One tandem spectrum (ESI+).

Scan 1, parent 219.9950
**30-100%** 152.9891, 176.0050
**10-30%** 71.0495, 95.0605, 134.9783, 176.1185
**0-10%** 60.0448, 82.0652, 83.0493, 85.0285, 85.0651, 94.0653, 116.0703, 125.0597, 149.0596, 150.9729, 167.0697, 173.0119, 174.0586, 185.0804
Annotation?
Neutral losses: CO2 to 176.0050. Retention 0.4 min.

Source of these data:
Organism: Homo sapiens
Mass spectrometer: Q Exactive
Material: skin swab
Dataset: Pharm vs Control Skin study
Keywords: Skin, Metabolomics, Drugs
